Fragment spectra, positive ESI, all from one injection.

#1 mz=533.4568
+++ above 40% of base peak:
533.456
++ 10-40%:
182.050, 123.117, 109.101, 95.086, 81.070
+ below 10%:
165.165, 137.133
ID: Tentative formulas, best first: C34H61O4+ (score 0.85, explains 85%). The first would be C34H60O4 as [M+H]+. If C34H61O4+: peaks explained: 165.165 C12H21+, 137.133 C10H17+, 123.117 C9H15+, 109.101 C8H13+, 95.086 C7H11+, 81.070 C6H9+. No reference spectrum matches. Elutes at 12.5 min.

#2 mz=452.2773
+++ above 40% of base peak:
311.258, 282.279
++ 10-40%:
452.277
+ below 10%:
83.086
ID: C21H43NO7P+; most likely C21H42NO7P as [M+H]+. No structure assigned. Likely class: Glycerophospholipids. (p = 0.81). Elutes at 11.7 min.
Peak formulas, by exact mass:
- m/z 452.277 C21H43NO7P+ (precursor)
- m/z 311.258 C19H35O3+ (C2H8NO4P lost)
- m/z 282.279 C18H36NO+ (C3H7O6P lost)
- m/z 83.086 C6H11+

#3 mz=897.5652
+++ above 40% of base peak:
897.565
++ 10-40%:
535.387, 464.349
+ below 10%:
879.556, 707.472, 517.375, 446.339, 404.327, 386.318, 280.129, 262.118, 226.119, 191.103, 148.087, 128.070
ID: Best ion formula, uncertain: C43H77N8O12+. (p = 0.53). Elutes at 11.1 min.
Peak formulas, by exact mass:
- m/z 897.565 C43H77N8O12+ (precursor)
- m/z 879.556 C43H75N8O11+ (H2O lost)
- m/z 404.327 C24H42N3O2+
- m/z 386.318 C24H40N3O+
- m/z 262.118 C13H16N3O3+
- m/z 226.119 C10H16N3O3+
- m/z 148.087 C8H10N3+
- m/z 128.070 C6H10NO2+

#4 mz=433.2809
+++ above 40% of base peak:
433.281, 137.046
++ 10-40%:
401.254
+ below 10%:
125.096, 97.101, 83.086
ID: Precursor loses CH4O to 401.254. Fragments with one fitting formula: 97.101 C7H13+. Tentative formulas, best first: C23H37N4O4+ (score 0.15, explains 100%). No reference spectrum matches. Elutes at 11.4 min.

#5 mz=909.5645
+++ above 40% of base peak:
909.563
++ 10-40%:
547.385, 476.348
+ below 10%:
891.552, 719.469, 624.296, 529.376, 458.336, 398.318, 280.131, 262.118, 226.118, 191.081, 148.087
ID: C44H77N8O12+; most likely C44H76N8O12 as [M+H]+. No structure assigned. A better scan would help confirm this. (p = 0.79). Elutes at 11.0 min.
Peak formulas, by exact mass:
- m/z 909.563 C44H77N8O12+ (precursor)
- m/z 891.552 C44H75N8O11+ (H2O lost)
- m/z 624.296 C27H42N7O10+
- m/z 458.336 C27H44N3O3+
- m/z 280.131 C14H14N7+
- m/z 262.118 C13H16N3O3+
- m/z 226.118 C10H16N3O3+
- m/z 191.081 C10H11N2O2+
- m/z 148.087 C8H10N3+

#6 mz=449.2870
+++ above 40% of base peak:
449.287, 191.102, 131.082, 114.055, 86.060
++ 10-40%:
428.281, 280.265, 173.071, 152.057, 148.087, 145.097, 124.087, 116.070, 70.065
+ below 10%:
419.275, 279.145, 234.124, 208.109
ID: Precursor loses CH2O to 419.275. Fragments with one fitting formula: 116.070 C5H10NO2+, 114.055 C5H8NO2+, 86.060 C4H8NO+, 70.065 C4H8N+. Formula: undetermined. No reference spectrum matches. Elutes at 11.0 min.

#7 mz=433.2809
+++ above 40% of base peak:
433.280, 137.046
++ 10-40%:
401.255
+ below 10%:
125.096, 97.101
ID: Precursor loses CH4O to 401.255. Tentative formulas, best first: C23H37N4O4+ (score 0.16, explains 100%). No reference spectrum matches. Elutes at 11.5 min.

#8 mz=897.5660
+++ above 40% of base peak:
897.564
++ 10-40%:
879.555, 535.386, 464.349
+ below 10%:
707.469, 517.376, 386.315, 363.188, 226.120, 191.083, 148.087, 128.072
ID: Best ion formula, uncertain: C43H77N8O12+. (p = 0.53). Elutes at 11.0 min.
Peak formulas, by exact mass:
- m/z 897.564 C43H77N8O12+ (precursor)
- m/z 879.555 C43H75N8O11+ (H2O lost)
- m/z 386.315 C24H40N3O+
- m/z 148.087 C8H10N3+

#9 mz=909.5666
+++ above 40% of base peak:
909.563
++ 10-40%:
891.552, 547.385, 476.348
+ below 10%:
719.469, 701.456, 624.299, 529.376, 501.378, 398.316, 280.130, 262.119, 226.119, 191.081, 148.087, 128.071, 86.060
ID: C44H77N8O12+; most likely C44H76N8O12 as [M+H]+. No structure assigned. (p = 0.84). Elutes at 11.0 min.
Candidates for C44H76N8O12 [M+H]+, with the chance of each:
- CCCCCCCC=CCCCCCCCC(=O)NC(Cc1cnc[nH]1)C(O)CC(O)CC(=O)NC(C)C(=O)NC(CCCN(O)C(C)=O)C(=O)NC(CCCN(O)C(C)=O)C(=O)O (in silico), p=0.11
- something else, p=0.89
Peak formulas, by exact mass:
- m/z 909.563 C44H77N8O12+ (precursor)
- m/z 891.552 C44H75N8O11+ (H2O lost)
- m/z 398.316 C25H40N3O+
- m/z 262.119 C13H16N3O3+
- m/z 226.119 C10H16N3O3+
- m/z 191.081 C10H11N2O2+
- m/z 148.087 C8H10N3+
- m/z 128.071 C6H10NO2+
- m/z 86.060 C4H8NO+

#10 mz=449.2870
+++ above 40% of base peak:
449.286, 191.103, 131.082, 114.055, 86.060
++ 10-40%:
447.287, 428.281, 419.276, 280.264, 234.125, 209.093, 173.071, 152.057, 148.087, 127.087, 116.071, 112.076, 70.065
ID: Precursor loses CH2O to 419.276. Fragments with one fitting formula: 116.071 C5H10NO2+, 114.055 C5H8NO2+, 112.076 C6H10NO+, 86.060 C4H8NO+, 70.065 C4H8N+. Often a marker: 70.065 (proline immonium); isomers are possible. Formula: undetermined. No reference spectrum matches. Elutes at 11.0 min.

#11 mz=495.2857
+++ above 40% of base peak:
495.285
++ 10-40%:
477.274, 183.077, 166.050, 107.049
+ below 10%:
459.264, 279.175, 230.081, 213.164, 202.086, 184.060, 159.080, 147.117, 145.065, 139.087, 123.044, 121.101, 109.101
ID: C29H39N2O5+; most likely C29H38N2O5 as [M+H]+. No structure assigned. (p = 0.89). Elutes at 11.9 min.
Candidates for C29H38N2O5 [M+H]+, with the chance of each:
- Ikarugamycin epoxide, CCC1C(C)CC2C3CC4C=CC(O)=C5C(=O)NC(CCCNC(=O)C=CCC4C3C3OC3C12)C5=O, p=0.28
- Xanthobaccin C, CCC1CC2CC3C4CC=CC(=O)NCCCC5NC(=O)C(=C5O)C(=O)C=CC4CC(=O)C3C2C1C, p=0.05
- something else, p=0.67
Peak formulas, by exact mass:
- m/z 495.285 C29H39N2O5+ (precursor)
- m/z 477.274 C29H37N2O4+ (H2O lost)
- m/z 459.264 C29H35N2O3+ (2 H2O lost)
- m/z 279.175 C20H23O+
- m/z 230.081 C13H12NO3+
- m/z 213.164 C16H21+
- m/z 202.086 C12H12NO2+
- m/z 184.060 C8H10NO4+
- m/z 183.077 C8H11N2O3+
- m/z 166.050 C8H8NO3+
- m/z 159.080 C11H11O+
- m/z 147.117 C11H15+
- m/z 145.065 C10H9O+
- m/z 139.087 C7H11N2O+
- m/z 123.044 C7H7O2+
- m/z 121.101 C9H13+
- m/z 109.101 C8H13+
- m/z 107.049 C7H7O+

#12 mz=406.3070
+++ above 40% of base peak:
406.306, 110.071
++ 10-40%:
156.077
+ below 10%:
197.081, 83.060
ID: C23H40N3O3+; most likely C23H39N3O3 as [M+H]+. No structure assigned. Likely class: Carboxylic acids and derivatives. (p = 0.99). Elutes at 12.2 min.
Peak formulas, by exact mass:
- m/z 406.306 C23H40N3O3+ (precursor)
- m/z 156.077 C6H10N3O2+
- m/z 110.071 C5H8N3+
- m/z 83.060 C4H7N2+

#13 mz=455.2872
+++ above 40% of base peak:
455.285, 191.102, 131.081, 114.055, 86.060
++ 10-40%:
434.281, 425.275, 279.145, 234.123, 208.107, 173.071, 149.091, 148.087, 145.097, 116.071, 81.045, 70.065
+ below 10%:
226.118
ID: Precursor loses CH2O to 425.275. Fragments with one fitting formula: 145.097 C6H13N2O2+, 131.081 C5H11N2O2+, 116.071 C5H10NO2+, 114.055 C5H8NO2+, 86.060 C4H8NO+, 81.045 C4H5N2+, 70.065 C4H8N+. Often a marker: 70.065 (proline immonium); isomers are possible. Formula: undetermined. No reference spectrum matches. Elutes at 10.9 min.

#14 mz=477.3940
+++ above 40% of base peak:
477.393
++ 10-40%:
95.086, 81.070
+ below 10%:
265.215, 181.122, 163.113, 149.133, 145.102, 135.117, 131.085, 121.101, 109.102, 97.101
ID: C30H53O4+; most likely C30H52O4 as [M+H]+. No structure assigned. (p = 0.73). Elutes at 11.3 min.
Peak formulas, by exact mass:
- m/z 477.393 C30H53O4+ (precursor)
- m/z 265.215 C17H29O2+
- m/z 181.122 C11H17O2+
- m/z 149.133 C11H17+
- m/z 145.102 C11H13+
- m/z 135.117 C10H15+
- m/z 131.085 C10H11+
- m/z 121.101 C9H13+
- m/z 109.102 C8H13+
- m/z 97.101 C7H13+
- m/z 95.086 C7H11+
- m/z 81.070 C6H9+

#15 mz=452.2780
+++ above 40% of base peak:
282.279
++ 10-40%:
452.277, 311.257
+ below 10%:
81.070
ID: Probably LPE 16:1, C21H42NO7P, as [M+H]+. (p = 0.81). Elutes at 11.8 min.
Peak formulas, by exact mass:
- m/z 452.277 C21H43NO7P+ (precursor)
- m/z 311.257 C19H35O3+ (C2H8NO4P lost)
- m/z 282.279 C18H36NO+ (C3H7O6P lost)

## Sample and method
Source: Pseudoalteromonas
Acquired on: impact II
Preparation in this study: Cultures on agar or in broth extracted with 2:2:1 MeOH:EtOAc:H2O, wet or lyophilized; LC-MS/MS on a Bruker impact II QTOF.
Sample metadata: extract: Wet; strain: DL2-H6; medium: agar
Data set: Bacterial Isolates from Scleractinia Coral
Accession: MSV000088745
